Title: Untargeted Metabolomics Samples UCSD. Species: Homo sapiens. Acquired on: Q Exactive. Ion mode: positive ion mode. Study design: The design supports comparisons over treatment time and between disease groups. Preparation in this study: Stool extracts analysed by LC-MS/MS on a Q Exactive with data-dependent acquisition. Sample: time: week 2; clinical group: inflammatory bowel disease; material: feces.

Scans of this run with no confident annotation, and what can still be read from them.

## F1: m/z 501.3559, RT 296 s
67.055:11[C5H7+] 81.070:17[C6H9+] 93.070:12[C7H9+] 95.086:19[C7H11+] 97.065:9[C6H9O+] 107.086:14[C8H11+] 109.101:11[C8H13+] 119.086:11[C9H11+] 121.102:15[C9H13+] 134.097:14 147.117:13[C11H15+] 257.165:20 485.361:16 501.355:100[C29H50NaO5+ precursor]
Result: Likely formula C29H50O5 ([M+Na]+, ion C29H50NaO5+). This ion alone may not settle the call.

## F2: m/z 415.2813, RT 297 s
69.070:2[C5H9+] 81.070:3[C6H9+] 95.086:3[C7H11+] 107.086:3[C8H11+] 109.101:4[C8H13+] 119.086:21[C9H11+] 121.101:3[C9H13+] 125.096:3[C8H13O+] 127.112:2[C8H15O+] 133.102:2[C10H13+] 135.081:3[C9H11O+] 149.096:4[C10H13O+] 215.180:4[C16H23+] 415.282:100[C24H40NaO4+ precursor]
Result: [M+Na]+ of C24H40O4; a weak lead is Deoxycholic acid, CC(CCC(=O)O)C1CCC2C3CCC4CC(O)CCC4(C)C3CC(O)C12C or something close to it. A better scan would help confirm this.
Possible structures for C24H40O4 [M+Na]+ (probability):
CC(CCC(=O)O)C1CCC2C3CCC4CC(O)CCC4(C)C3C(O)CC12C, p=6%
Deoxycholic acid, CC(CCC(=O)O)C1CCC2C3CCC4CC(O)CCC4(C)C3CC(O)C12C, p=6%
Isodeoxycholic acid, CC(CCC(=O)O)C1CCC2C3C(O)CC4CCCCC4(C)C3CC(O)C12C, p=6%
COC(=O)CC(C)C1CCC2C3C(O)CC4CC(O)CCC4(C)C3CCC12C, p=3%
other, p=79%

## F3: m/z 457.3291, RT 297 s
81.070:22[C6H9+] 95.086:20[C7H11+] 107.086:15[C8H11+] 109.102:24[C8H13+] 119.086:18[C9H11+] 121.102:15[C9H13+] 149.096:24[C10H13O+] 165.091:48[C10H13O2+] 205.123:32[C13H17O2+] 219.138:28[C14H19O2+] 255.159:16[C14H23O4+] 415.282:100[C24H40NaO4+ (C3H6 lost)] 416.285:61 457.327:24[C27H46NaO4+ precursor]
Result: Ion formula probably C27H46NaO4+. A better scan would help confirm this.

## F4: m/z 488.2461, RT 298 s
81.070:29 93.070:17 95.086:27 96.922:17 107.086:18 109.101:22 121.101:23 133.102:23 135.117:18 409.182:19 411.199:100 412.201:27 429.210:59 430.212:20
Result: Fragments with one fitting formula: 135.117 C10H15+, 133.102 C10H13+, 121.101 C9H13+, 109.101 C8H13+, 107.086 C8H11+, 95.086 C7H11+, 93.070 C7H9+, 81.070 C6H9+.

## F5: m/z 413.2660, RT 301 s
81.070:5[C6H9+] 95.086:4[C7H11+] 107.086:5[C8H11+] 109.101:5[C8H13+] 119.086:32[C9H11+] 121.101:5[C9H13+] 133.102:4[C10H13+] 135.081:5[C9H11O+] 135.117:5[C10H15+] 145.102:5[C11H13+] 371.188:5 372.192:4 397.310:14 413.267:100[C24H38NaO4+ precursor]
Result: Ion formula probably C24H38NaO4+.
Possible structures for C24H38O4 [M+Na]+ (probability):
Apocholic acid, CC(CCC(=O)O)C1CCC2=C3CCC4CC(O)CCC4(C)C3CC(O)C21C, p=20%
other, p=80%

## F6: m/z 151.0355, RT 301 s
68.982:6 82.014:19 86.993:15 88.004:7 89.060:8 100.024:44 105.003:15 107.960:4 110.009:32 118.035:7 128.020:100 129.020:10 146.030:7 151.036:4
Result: Likely magnesium adduct ion: MgC5H7N2O2+.

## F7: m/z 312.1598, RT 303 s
69.070:19[C5H9+] 84.081:15[C5H10N+ tetrahydropyridinium (piperidine type)] 86.097:22[C5H12N+ (piece *N1CCCCC1)] 112.076:56[C6H10NO+ (piece *C(=O)N1CCCCC1)] 141.070:16[C11H9+] 169.065:45[C12H9O+] 187.076:26[C12H11O2+] 197.060:19[C13H9O2+] 199.076:23[C13H11O2+ (piece *C=CC=CC=Cc1ccc2c(c1)OCO2)] 227.071:100[C14H11O3+ (piece *C(=O)C=CC=CC=Cc1ccc2c(c1)OCO2)] 228.074:16 229.086:19[C14H13O3+ (piece *C(=O)C=CC=CC=Cc1ccc2c(c1)OCO2)] 248.900:9 312.160:23[C19H22NO3+ precursor]
Result: Likely Piperettine, O=C(C=CC=CC=Cc1ccc2c(c1)OCO2)N1CCCCC1 (C19H21NO3, [M+H]+).
Possible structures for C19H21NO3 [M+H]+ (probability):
Piperettine, O=C(C=CC=CC=Cc1ccc2c(c1)OCO2)N1CCCCC1, p=71%
other, p=29%

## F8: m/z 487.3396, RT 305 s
67.055:8[C5H7+] 79.055:9[C6H7+] 81.070:16[C6H9+] 83.086:9[C6H11+] 91.892:11 93.070:14[C7H9+] 95.086:17[C7H11+] 107.086:9[C8H11+] 109.101:11[C8H13+] 119.086:15[C9H11+] 121.102:9[C9H13+] 159.117:12[C12H15+] 221.154:9[C14H21O2+] 487.340:100[C28H48NaO5+ precursor]
Result: Likely formula C28H48O5 ([M+Na]+, ion C28H48NaO5+). This ion alone may not settle the call.

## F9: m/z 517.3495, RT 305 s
67.055:11[C5H7+] 81.070:27[C6H9+] 83.086:14[C6H11+] 95.086:30[C7H11+] 107.086:17[C8H11+] 109.101:15[C8H13+] 119.086:13[C9H11+] 121.102:14[C9H13+] 133.101:14[C10H13+] 163.148:10[C12H19+] 187.149:20[C14H19+] 205.159:11[C14H21O+] 223.169:40[C14H23O2+] 517.352:100[C29H50NaO6+ precursor]
Result: Ion formula probably C29H50NaO6+. This ion alone may not settle the call.

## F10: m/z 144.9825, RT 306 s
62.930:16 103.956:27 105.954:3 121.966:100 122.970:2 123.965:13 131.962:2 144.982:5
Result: Likely inorganic or metal-containing ion.

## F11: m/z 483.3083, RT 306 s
81.070:4[C6H9+] 95.086:5[C7H11+] 107.086:2[C8H11+] 109.102:2[C8H13+] 121.102:2[C9H13+] 123.117:2[C9H15+] 135.117:3[C10H15+] 151.076:5[C9H11O2+] 191.107:3[C12H15O2+] 333.240:31[C19H34NaO3+] 334.243:6 412.329:3 437.264:4 483.309:100[C28H44NaO5+ precursor]
Result: Ion formula probably C28H44NaO5+. A better scan would help confirm this.

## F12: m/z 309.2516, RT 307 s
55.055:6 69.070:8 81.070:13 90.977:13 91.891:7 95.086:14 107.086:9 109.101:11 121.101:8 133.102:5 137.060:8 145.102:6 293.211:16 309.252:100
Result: Fragments with one fitting formula: 109.101 C8H13+, 107.086 C8H11+, 95.086 C7H11+, 81.070 C6H9+, 69.070 C5H9+, 55.055 C4H7+.

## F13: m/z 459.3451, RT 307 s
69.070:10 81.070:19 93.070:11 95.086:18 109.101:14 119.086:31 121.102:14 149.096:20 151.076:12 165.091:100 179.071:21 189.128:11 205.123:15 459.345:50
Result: Fragments with one fitting formula: 149.096 C10H13O+, 121.102 C9H13+, 119.086 C9H11+, 109.101 C8H13+, 95.086 C7H11+, 93.070 C7H9+, 81.070 C6H9+, 69.070 C5H9+. Formula candidates: C27H48NaO4+ (100% of fragment height).

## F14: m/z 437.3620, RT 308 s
69.070:28[C5H9+] 81.070:27[C6H9+] 90.977:18 95.086:30[C7H11+] 109.101:21[C8H13+] 121.102:23[C9H13+] 133.102:22[C10H13+] 147.117:23[C11H15+] 161.133:18[C12H17+] 165.091:18[C10H13O2+] 199.149:24[C15H19+] 309.258:85 327.269:100 328.272:26
Result: Likely formula C27H48O4 ([M+H]+, ion C27H49O4+).

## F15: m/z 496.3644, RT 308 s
69.070:15[C5H9+] 81.070:39[C6H9+] 93.070:20[C7H9+] 95.086:30[C7H11+] 107.086:13[C8H11+] 119.086:14[C9H11+] 121.101:14[C9H13+] 135.117:18[C10H15+] 149.096:16[C10H13O+] 161.133:13[C12H17+] 165.091:100[C10H13O2+] 166.095:14 179.071:44[C10H11O3+] 361.233:27
Result: Likely formula C28H46O6 ([M+NH4]+, ion C28H50NO6+). A better scan would help confirm this.

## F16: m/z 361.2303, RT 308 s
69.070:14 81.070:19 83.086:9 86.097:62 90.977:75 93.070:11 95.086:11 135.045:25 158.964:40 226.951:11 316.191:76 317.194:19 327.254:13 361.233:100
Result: Fragments with one fitting formula: 95.086 C7H11+, 93.070 C7H9+, 86.097 C5H12N+, 83.086 C6H11+, 81.070 C6H9+, 69.070 C5H9+. Often a marker: 86.097 (leucine or isoleucine immonium); isomers are possible.

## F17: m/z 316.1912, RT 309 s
69.070:9[C5H9+] 81.070:10[C6H9+] 86.097:87[C5H12N+] 95.086:8[C7H11+] 112.076:18[C6H10NO+] 135.044:100[C8H7O2+] 136.048:12 168.139:8[C10H18NO+] 194.154:12[C12H20NO+] 213.092:12[C14H13O2+] 231.102:14[C14H15O3+ (C5H11N lost)] 275.209:17 298.310:9 316.191:59[C19H26NO3+ precursor]
Result: Tentatively piperettine, O=C(CCCCC=Cc1ccc2c(c1)OCO2)N1CCCCC1 (C19H25NO3, [M+H]+).
Possible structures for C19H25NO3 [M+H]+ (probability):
piperettine, O=C(CCCCC=Cc1ccc2c(c1)OCO2)N1CCCCC1, p=58%
other, p=42%

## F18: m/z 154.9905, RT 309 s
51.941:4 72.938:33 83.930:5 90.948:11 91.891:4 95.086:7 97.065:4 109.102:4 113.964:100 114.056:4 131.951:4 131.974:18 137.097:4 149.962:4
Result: Likely inorganic or metal-containing ion.

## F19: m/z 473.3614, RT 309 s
67.055:10[C5H7+] 69.070:14[C5H9+] 81.070:20[C6H9+] 91.891:10 93.070:8[C7H9+] 95.086:13[C7H11+] 99.081:8[C6H11O+] 107.086:13[C8H11+] 109.102:9[C8H13+] 133.102:14[C10H13+] 135.117:13[C10H15+] 149.096:9[C10H13O+] 165.091:32[C10H13O2+] 473.361:100[C30H49O4+ precursor]
Result: Ion formula probably C30H49O4+.

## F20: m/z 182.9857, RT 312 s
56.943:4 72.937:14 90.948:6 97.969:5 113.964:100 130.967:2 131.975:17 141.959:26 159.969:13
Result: Likely inorganic or metal-containing ion.

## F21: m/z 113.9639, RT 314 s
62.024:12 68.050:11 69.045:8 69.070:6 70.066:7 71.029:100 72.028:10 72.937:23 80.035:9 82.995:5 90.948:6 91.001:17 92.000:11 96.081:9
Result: Unassigned.

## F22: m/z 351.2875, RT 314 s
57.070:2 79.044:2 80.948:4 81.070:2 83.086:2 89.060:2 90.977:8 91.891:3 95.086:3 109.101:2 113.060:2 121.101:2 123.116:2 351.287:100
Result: Fragments with one fitting formula: 121.101 C9H13+, 113.060 C6H9O2+, 109.101 C8H13+, 95.086 C7H11+, 89.060 C4H9O2+, 83.086 C6H11+, 81.070 C6H9+, 57.070 C4H9+. Often a marker: 89.060 (polyethylene glycol unit); isomers are possible.

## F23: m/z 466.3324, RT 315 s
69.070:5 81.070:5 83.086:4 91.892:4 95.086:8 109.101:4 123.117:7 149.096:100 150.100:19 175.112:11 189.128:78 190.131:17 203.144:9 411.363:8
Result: Fragments with one fitting formula: 149.096 C10H13O+, 123.117 C9H15+, 95.086 C7H11+, 81.070 C6H9+. Formula candidates: C30H44NO3+ (76% of fragment height).

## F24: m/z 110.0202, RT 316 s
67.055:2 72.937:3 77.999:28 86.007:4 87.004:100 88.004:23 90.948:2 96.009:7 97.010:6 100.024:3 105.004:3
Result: Likely magnesium adduct ion: MgC2H4N3O+.

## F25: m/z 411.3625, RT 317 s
69.070:5[C5H9+] 81.070:4[C6H9+] 83.086:4[C6H11+] 95.086:5[C7H11+] 97.101:3 109.102:3 149.096:79[C10H13O+] 150.100:7 175.112:25[C12H15O+] 176.116:4 189.128:100[C13H17O+] 190.131:13 203.144:13[C14H19O+] 411.362:8[C29H47O+ precursor]
Result: [M+H]+ of C29H46O; a weak lead is CC(C)=CCCC(C)CCCC(C)=CCCC1(C)CCc2cc(C)c(C)c(C)c2O1 or something close to it. Class: Prenol lipids.
Possible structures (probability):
CC(C)=CCCC(C)CCCC(C)=CCCC1(C)CCc2cc(C)c(C)c(C)c2O1 as [M+H]+, p=9%
CC(C)=CCCC(C)CCCC(C)CCCC1(C)CCc2c(C)c(O)c(C)c(C)c2O1 as [M+H-H2O]+, p=6%
CC(C)=CCCC(C)CCCC(C)=CCCC1(C)CCc2c(C)cc(C)c(C)c2O1 as [M+H]+ (in silico), p=3%
other, p=82%

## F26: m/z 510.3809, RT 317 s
81.070:6[C6H9+] 83.086:3 93.070:3 95.086:5[C7H11+] 109.101:4 123.117:3 149.096:18[C10H13O+] 165.091:100[C10H13O2+] 166.095:9 189.128:27[C13H17O+] 190.132:6 203.143:4 411.363:4 457.332:4
Result: Ion formula probably C29H52NO6+.

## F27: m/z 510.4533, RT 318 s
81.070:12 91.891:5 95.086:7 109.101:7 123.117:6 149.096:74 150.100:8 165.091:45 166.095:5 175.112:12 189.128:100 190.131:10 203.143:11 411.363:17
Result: Formula candidates: C31H60NO4+ (82% of fragment height). Assuming C31H60NO4+: assigned ions: 411.363 C29H47O+, 203.143 C14H19O+, 189.128 C13H17O+, 175.112 C12H15O+, 165.091 C10H13O2+, 149.096 C10H13O+, 123.117 C9H15+, 109.101 C8H13+, 95.086 C7H11+, 81.070 C6H9+.

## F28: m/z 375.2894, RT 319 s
72.081:3 81.070:4 90.977:7 95.086:4 109.102:3 123.044:10[C7H7O2+] 135.044:3 136.049:3 149.096:100[C10H13O+] 150.100:11 189.128:13[C13H17O+] 330.207:5 357.279:7[C24H37O2+ (H2O lost)] 375.290:3[C24H39O3+ precursor]
Result: Likely formula C24H38O3 ([M+H]+, ion C24H39O3+).

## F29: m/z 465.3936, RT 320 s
69.070:8[C5H9+] 81.070:6[C6H9+] 83.086:5[C6H11+] 95.086:7[C7H11+] 109.101:6[C8H13+] 133.102:3 149.096:93[C10H13O+] 150.100:13 175.112:11[C12H15O+] 189.128:100[C13H17O+] 190.131:15 203.144:14[C14H19O+] 411.363:6[C29H47O+ (3 H2O lost)] 412.365:4
Result: Likely formula C29H52O4 ([M+H]+, ion C29H53O4+).
